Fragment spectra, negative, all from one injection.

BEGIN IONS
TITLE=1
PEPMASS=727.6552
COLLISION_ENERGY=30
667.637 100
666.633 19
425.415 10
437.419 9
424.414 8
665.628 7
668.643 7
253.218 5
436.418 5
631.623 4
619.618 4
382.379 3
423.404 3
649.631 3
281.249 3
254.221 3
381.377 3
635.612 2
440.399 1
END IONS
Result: Formula candidates: C43H87N2O6- (31% of fragment height). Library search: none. The spectrum may be mixed. Eluted at 1114 s.

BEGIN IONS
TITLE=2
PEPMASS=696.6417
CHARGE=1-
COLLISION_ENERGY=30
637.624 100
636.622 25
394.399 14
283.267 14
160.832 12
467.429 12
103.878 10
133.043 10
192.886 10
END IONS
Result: Reads as inorganic or metal-containing ion. Eluted at 1115 s.

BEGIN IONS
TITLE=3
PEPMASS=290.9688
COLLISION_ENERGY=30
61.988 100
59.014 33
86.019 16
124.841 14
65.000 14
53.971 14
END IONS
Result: Formula candidates: C8H5Cl2N4O4- (51% of fragment height). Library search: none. The spectrum may be mixed. Eluted at 1115 s.

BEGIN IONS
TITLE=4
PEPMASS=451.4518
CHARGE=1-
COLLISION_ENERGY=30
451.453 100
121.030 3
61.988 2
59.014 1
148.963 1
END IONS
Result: The ion is C30H59O2-. Eluted at 1115 s.

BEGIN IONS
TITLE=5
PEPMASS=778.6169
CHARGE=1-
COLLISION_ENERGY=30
112.986 100 C2F3O2-
741.760 4
631.992 3
87.540 3
END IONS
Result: A weak lead: Cer 42:1;O3, C42H83NO4, [M+CF3COO]-. This ion alone may not settle the call. Eluted at 1115 s.

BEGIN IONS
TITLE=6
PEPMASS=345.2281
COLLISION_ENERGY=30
59.014 100 C2H3O2-
87.009 51 C3H3O3-
113.061 20 C6H9O2-
158.884 20
99.081 19 C6H11O-
57.000 18
110.973 18
END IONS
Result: Tentative composition C18H33O6-. The spectrum may be mixed. Eluted at 1116 s.

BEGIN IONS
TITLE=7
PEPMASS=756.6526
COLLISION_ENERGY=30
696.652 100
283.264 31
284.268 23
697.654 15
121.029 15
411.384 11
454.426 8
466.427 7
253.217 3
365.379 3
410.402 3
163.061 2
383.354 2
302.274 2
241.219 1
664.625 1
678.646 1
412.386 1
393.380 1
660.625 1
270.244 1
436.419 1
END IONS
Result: Formula candidates: C48H86NO5- (68% of fragment height). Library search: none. The spectrum may be mixed. Eluted at 1116 s.

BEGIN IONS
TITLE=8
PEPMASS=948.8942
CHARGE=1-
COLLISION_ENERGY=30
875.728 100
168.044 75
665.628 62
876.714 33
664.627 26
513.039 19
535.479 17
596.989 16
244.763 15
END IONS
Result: Tentative composition C60H118NO6-. This scan alone may not settle the call. Eluted at 1116 s.

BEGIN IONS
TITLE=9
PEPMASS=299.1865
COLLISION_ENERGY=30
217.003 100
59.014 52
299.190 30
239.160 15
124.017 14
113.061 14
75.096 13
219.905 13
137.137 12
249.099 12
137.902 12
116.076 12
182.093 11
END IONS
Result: Tentative composition C16H27O5-. This scan alone may not settle the call. Some main peaks are unassigned, so the spectrum may be mixed. The spectrum may be mixed. Eluted at 1116 s.

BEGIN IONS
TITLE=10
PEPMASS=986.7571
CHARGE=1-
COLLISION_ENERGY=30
301.218 100 C20H29O2-
986.759 61 C59H105NO8P- (precursor)
257.226 26
702.547 8
684.539 7
921.019 6
704.280 5
159.913 5
END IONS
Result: Tentatively CCC=CCC=CCC=CCC=CCC=CCCCC(=O)OC(COC=CCCCCCCCCCCCCCCCC)COP(=O)(O)OCCNC(=O)CCCCCCCCCCCCCCC or a related isomer (C59H106NO8P, [M-H]-). Class: Glycerophospholipids. Eluted at 1117 s.
Structure candidates for C59H106NO8P [M-H]-, most likely first: CCC=CCC=CCC=CCC=CCC=CCCCC(=O)OC(COC=CCCCCCCCCCCCCCCCC)COP(=O)(O)OCCNC(=O)CCCCCCCCCCCCCCC: 12%; CCC=CCC=CCC=CCC=CCC=CCCCC(=O)OC(COC=CCCCCCCCCCCCCCC)COP(=O)(O)OCCNC(=O)CCCCCCCCCCCCCCCCC: 6%; other: 82%

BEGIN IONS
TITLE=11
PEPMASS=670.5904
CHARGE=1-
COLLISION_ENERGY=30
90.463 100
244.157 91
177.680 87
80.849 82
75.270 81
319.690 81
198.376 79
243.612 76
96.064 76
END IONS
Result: The ion is C41H81ClNO3-. This ion alone may not settle the call. Some main peaks are unassigned, so the spectrum may be mixed. Eluted at 1118 s.

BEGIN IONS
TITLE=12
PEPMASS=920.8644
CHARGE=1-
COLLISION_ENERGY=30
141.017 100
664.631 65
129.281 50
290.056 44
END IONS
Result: Tentative composition C58H114NO6-. This scan alone may not settle the call. Some main peaks are unassigned, so the spectrum may be mixed. Eluted at 1118 s.

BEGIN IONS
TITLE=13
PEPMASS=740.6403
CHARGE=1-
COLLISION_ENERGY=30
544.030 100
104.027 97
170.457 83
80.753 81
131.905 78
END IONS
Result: Tentative composition C44H86NO7-. This ion alone may not settle the call. Some main peaks are unassigned, so the spectrum may be mixed. Eluted at 1118 s.

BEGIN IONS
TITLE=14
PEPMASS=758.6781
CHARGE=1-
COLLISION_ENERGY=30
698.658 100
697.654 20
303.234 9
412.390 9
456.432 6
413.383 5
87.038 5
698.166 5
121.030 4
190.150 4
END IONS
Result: Tentative composition C45H90NO7-. The selected precursor is its M+2 isotope peak. Eluted at 1119 s.

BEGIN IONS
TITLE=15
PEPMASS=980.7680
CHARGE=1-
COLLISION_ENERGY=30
281.249 100 C18H33O2-
980.764 27 C57H107NO9P- (precursor)
282.253 7
696.652 3
716.524 2
698.514 2
378.244 2
417.247 2
281.217 2
267.232 2
427.934 1
529.659 1
189.811 1
END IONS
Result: Ion C57H107NO9P-, likely [M-H]- of C57H108NO9P; structure open. Class: Glycerophospholipids. Eluted at 1119 s.
Structure candidates for C57H108NO9P [M-H]-, most likely first: CCCCCCCCC=CCCCCCCCC(=O)NCCOP(=O)(O)OCC(COC(=O)CCCCCCCC=CCCCCCCCC)OC(=O)CCCCCCCCCCCCCCC: 10%; CCCCCCCCC=CCCCCCCCC(=O)NCCOP(=O)(O)OCC(COC(=O)CCCCCCCCCCCCCCC)OC(=O)CCCCCCCC=CCCCCCCCC: 9%; CCCCCCCCC=CCCCCCCCC(=O)OCC(COP(=O)(O)OCCNC(=O)CCCCCCCCCCCCCCC)OC(=O)CCCCCCCC=CCCCCCCCC: 3%; other: 78%

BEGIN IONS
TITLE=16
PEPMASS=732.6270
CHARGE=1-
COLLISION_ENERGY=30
696.653 100 C43H86NO5-
697.656 16
411.384 7 C26H51O3-
244.412 6
102.671 6
END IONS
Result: Ion C43H87ClNO5-, likely [M+Cl]- of C43H87NO5; structure open. Class: Sphingolipids. Eluted at 1119 s.

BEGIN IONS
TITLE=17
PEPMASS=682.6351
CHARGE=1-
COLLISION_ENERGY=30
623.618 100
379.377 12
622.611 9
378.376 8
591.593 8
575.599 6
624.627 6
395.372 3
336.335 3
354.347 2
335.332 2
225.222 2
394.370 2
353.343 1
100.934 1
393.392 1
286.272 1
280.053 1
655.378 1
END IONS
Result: Tentative composition C42H84NO5-. Eluted at 1120 s.

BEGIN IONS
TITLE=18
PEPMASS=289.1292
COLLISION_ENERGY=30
59.014 100 C2H3O2-
60.017 15
289.129 9 C13H21O7- (precursor)
228.975 9
204.974 7
94.933 5
61.002 4
110.147 4
160.950 4
END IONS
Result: Tentative composition C13H21O7-. This scan alone may not settle the call. The spectrum may be mixed. Eluted at 1120 s.

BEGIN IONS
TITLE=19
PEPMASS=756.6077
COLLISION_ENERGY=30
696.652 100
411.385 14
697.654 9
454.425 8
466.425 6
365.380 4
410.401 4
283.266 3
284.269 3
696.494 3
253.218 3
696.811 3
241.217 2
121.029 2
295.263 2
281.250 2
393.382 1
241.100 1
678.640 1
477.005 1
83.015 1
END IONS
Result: Tentative composition C44H83O9-. The selected precursor is its M+1 isotope peak. The spectrum may be mixed. Eluted at 1120 s.

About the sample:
Sample origin: Caenorhabditis elegans
Acquired on: Thermo Orbitrap ID-X Tribrid
Preparation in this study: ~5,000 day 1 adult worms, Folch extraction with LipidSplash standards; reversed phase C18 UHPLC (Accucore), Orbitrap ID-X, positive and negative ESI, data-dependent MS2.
Sample metadata: time: day 1 adult; genotype: osm-8(dr170) ptr-23(dr180) double mutant; medium: NGM plates with OP50, 51 mM NaCl; method: negative mode lipidomics, C18; material: whole worms (day 1 adults)
Project: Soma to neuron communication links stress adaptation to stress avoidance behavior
